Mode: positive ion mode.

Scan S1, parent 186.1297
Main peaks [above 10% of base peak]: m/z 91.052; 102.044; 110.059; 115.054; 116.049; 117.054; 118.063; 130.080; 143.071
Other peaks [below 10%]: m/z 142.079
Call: Formula candidates: C13H16N+ (47% of fragment height). The first would be C13H15N as [M+H]+. Assuming C13H16N+: assigned ions: 118.063 C8H8N+, 116.049 C8H6N+, 115.054 C9H7+. It comes off at 755 s.

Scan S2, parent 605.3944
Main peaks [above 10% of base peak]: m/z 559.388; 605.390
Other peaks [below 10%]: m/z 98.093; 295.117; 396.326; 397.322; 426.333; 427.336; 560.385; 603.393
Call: Losses from the precursor: CH2O2 to 559.388. Formula candidates: C37H53N2O5+ (66% of fragment height). It comes off at 756 s.

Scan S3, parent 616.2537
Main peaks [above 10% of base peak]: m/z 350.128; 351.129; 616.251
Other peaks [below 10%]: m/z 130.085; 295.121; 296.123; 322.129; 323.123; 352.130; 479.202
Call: Formula candidates: C35H38NO9+ (100% of fragment height). It comes off at 768 s.

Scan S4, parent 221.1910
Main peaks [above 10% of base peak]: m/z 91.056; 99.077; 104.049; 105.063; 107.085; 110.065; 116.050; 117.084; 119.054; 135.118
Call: Low-mass fragments fit 135.118 C10H15+. It comes off at 781 s.

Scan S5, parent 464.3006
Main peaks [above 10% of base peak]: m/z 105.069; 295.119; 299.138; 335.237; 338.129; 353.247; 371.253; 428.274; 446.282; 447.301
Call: Losses from the precursor: 2 H2O to 428.274. Assigned ions: 428.274 C26H38NO4+, 353.247 C24H33O2+, 335.237 C24H31O+, 295.119 C15H19O6+. Best ion formula, uncertain: C26H42NO6+. (p = 0.83). It comes off at 784 s.
Candidates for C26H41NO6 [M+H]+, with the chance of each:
  0.38 7-oxo-glycodeoxycholate, CC(CCC(=O)NCC(=O)O)C1CCC2C3C(=O)CC4CC(O)CCC4(C)C3CC(O)C12C
  0.62 something else

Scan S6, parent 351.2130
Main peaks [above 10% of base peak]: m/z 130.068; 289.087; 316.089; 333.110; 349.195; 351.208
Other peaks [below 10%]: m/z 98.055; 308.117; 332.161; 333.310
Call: Unknown. It comes off at 793 s.

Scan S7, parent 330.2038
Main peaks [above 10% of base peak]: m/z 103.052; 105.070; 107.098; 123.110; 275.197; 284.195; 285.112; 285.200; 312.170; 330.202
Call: Losses from the precursor: CH2O2 to 284.195. Formula candidates: C15H28N3O5+ (61% of fragment height). It comes off at 796 s.

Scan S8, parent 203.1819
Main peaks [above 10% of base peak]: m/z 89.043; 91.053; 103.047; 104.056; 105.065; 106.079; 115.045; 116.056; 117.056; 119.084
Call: No annotation. It comes off at 800 s.

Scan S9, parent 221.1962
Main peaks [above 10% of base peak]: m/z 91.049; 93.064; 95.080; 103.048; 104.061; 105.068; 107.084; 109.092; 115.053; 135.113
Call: Formula candidates: C9H25N4O2+ (66% of fragment height). It comes off at 800 s.

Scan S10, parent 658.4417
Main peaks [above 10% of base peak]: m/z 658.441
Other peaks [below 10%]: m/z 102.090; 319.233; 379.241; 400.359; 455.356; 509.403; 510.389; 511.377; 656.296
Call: Losses from the precursor: C8H13NO5 to 455.356. It comes off at 804 s.

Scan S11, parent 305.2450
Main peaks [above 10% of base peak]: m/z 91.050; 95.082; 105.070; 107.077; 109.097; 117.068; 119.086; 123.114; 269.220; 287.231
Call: Losses from the precursor: H2O to 287.231, 2 H2O to 269.220. It comes off at 811 s.

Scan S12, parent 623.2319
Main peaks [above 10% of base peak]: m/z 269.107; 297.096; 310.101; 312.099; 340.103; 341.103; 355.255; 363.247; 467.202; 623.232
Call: Formula candidates: C34H41O7P2+ (92% of fragment height). It comes off at 812 s.

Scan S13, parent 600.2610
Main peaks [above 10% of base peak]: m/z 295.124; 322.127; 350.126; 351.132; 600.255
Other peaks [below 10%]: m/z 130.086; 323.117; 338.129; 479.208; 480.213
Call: Formula candidates: C35H38NO8+ (100% of fragment height). It comes off at 815 s.

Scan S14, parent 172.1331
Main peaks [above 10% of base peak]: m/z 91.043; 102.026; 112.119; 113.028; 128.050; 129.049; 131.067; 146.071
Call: Best ion formula, uncertain: C9H18NO2+. Some main peaks are unassigned, so the spectrum may be mixed. It comes off at 818 s.

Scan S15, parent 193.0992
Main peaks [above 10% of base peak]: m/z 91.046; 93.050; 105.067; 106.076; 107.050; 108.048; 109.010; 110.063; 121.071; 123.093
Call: Low-mass fragments fit 123.093 C7H11N2+. It comes off at 820 s.

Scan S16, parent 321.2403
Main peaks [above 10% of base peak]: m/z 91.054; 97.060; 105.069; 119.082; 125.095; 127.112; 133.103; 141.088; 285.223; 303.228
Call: Losses from the precursor: H2O to 303.228. Best ion formula, uncertain: C20H33O3+. It comes off at 825 s.

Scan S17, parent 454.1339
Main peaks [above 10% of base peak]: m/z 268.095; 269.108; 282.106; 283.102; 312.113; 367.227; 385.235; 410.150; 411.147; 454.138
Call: Formula candidates: C17H28NO11S+ (67% of fragment height). It comes off at 831 s.

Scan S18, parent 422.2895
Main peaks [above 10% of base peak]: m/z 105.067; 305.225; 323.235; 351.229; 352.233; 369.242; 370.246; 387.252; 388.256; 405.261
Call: Losses from the precursor: NH3 to 405.261, H2O + NH3 to 387.252. Main product ions: 387.252 C24H35O4+, 369.242 C24H33O3+, 351.229 C24H31O2+, 323.235 C23H31O+. [M+NH4]+ of C24H36O5; a weak lead is 3a-7,12-diketo-cholanic-acid, CC(CCC(=O)O)C1CCC2C3C(=O)CC4CC(O)CCC4(C)C3CC(=O)C12C or something close to it. (p = 0.66). It comes off at 843 s.
Candidates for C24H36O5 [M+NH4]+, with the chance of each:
  0.44 3a-7,12-diketo-cholanic-acid, CC(CCC(=O)O)C1CCC2C3C(=O)CC4CC(O)CCC4(C)C3CC(=O)C12C
  0.56 something else

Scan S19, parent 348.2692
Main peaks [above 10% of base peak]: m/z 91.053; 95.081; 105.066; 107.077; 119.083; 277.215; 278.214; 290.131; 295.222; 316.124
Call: Unassigned. It comes off at 844 s.

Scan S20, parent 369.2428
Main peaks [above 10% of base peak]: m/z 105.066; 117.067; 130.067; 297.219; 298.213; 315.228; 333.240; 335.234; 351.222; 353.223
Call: The ion is C24H33O3+. May be an in-source fragment. Some main peaks are unassigned, so the spectrum may be mixed. It comes off at 844 s.

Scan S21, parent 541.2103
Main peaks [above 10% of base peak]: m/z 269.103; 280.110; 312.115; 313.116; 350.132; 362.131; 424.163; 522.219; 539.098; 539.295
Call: Unassigned. It comes off at 857 s.

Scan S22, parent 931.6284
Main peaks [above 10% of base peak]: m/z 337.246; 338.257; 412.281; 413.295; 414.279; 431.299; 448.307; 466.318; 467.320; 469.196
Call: Main product ions: 466.318 C26H44NO6+, 412.281 C26H38NO3+. Best ion formula, uncertain: C52H87N2O12+. (p = 0.57). It comes off at 863 s.

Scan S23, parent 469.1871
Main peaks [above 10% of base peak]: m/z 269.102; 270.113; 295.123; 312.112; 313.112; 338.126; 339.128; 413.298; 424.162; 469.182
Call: Losses from the precursor: CH3NO to 424.162. Peaks explained: 424.162 C26H22N3O3+, 312.112 C20H14N3O+, 295.123 C21H15N2+, 269.102 C14H13N4O2+. C27H25N4O4+; most likely C27H24N4O4 as [M+H]+. No structure assigned. Likely class: Indoles and derivatives. (p = 0.84). It comes off at 871 s.

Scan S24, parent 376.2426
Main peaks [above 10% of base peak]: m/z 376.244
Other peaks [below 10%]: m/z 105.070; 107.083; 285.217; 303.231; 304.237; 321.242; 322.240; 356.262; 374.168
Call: No annotation. It comes off at 874 s.

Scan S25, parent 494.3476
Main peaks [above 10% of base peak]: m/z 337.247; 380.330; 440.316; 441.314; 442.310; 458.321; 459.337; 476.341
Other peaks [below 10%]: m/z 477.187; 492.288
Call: Losses from the precursor: 2 H2O to 458.321, 3 H2O to 440.316. Assigned ions: 458.321 C28H44NO4+, 441.314 C25H45O6+, 440.316 C28H42NO3+. C28H48NO6+; most likely C28H47NO6 as [M+H]+. No structure assigned. (p = 0.75). It comes off at 881 s.
Candidates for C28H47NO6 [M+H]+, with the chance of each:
  0.14 CCOC(=O)CNC(=O)CCC(C)C1CCC2C3C(O)CC4CC(O)CCC4(C)C3CC(O)C12C
  0.05 CC(CCC(=O)NCCCC(=O)O)C1CCC2C3C(O)C(O)C4CC(O)CCC4(C)C3CCC12C (in silico)
  0.81 something else

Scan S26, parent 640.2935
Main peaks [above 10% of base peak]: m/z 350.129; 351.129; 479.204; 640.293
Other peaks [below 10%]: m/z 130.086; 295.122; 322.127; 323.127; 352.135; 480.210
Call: Formula candidates: C31H46NO13+ (100% of fragment height). It comes off at 882 s.

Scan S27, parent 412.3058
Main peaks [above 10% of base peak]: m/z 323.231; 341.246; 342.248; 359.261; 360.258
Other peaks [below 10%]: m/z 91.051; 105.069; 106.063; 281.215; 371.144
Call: Fragment formulas: 359.261 C23H35O3+, 341.246 C23H33O2+, 105.069 C8H9+. [M+NH4]+ of C23H38O5; best candidate, uncertain: Norcholic acid, CC(CC(=O)O)C1CCC2C3C(O)CC4CC(O)CCC4(C)C3CC(O)C12C. (p = 0.58). It comes off at 890 s.
Candidates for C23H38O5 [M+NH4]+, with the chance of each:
  0.58 Norcholic acid, CC(CC(=O)O)C1CCC2C3C(O)CC4CC(O)CCC4(C)C3CC(O)C12C
  0.08 Noravicholic acid, CC(CC(=O)O)C1C(O)CC2C3C(O)CC4CC(O)CCC4(C)C3CCC21C
  0.05 CC(CCC(=O)O)C1CCC2C1C(O)CC1C2C(O)CC2CC(O)CCC21C
  0.03 CC12CCC(O)CC1CC(O)C1C2CC(O)C2(C)C(CCCC(=O)O)CCC12
  0.03 CC(CCC(=O)O)C1CCC2C3C(O)CC4CC(O)CCC4C3CC(O)C12C
  0.23 something else

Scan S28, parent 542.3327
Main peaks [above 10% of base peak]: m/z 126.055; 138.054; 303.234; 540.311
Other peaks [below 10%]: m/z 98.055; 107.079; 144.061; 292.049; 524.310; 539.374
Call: Main product ions: 138.054 C7H8NO2+, 126.055 C6H8NO2+. Best ion formula, uncertain: C28H48NO9+. It comes off at 897 s.

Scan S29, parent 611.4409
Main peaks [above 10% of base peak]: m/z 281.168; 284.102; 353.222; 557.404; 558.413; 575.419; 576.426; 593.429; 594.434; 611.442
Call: Losses from the precursor: H2O to 593.429, 2 H2O to 575.419, 3 H2O to 557.404. Peaks explained: 593.429 C37H57N2O4+, 575.419 C37H55N2O3+, 558.413 C34H56NO5+, 557.404 C37H53N2O2+, 353.222 C22H29N2O2+. C37H59N2O5+; most likely C37H58N2O5 as [M+H]+. No structure assigned. (p = 0.85). It comes off at 921 s.
Candidates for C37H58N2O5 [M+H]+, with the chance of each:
  0.15 CC(CCC(=O)NCCCCCNC(=O)Cc1ccccc1)C1CCC2C3C(O)CC4CC(O)CCC4(C)C3CC(O)C12C (in silico)
  0.05 Cc1ccc(C(=O)NCCCCCNC(=O)CCC(C)C2CCC3C4C(O)CC5CC(O)CCC5(C)C4CC(O)C23C)cc1 (in silico)
  0.80 something else

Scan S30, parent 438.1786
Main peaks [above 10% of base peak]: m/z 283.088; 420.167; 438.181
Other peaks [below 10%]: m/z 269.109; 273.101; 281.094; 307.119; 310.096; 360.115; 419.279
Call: Losses from the precursor: H2O to 420.167. Formula candidates: C20H29N3O6P+ (88% of fragment height). It comes off at 924 s.

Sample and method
Sample origin: Bacillus subtilis
Mass spectrometer: micrOTOF-Q II
Preparation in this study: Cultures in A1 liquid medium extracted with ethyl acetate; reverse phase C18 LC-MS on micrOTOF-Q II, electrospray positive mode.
Sample metadata: medium: A1 liquid medium; insecticidal activity class: A; extract: ethyl acetate; material: bacterial culture extract; method: C18 reverse phase, ESI positive, micrOTOF-Q II
Data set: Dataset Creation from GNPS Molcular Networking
Keywords: Marine, Bacteria
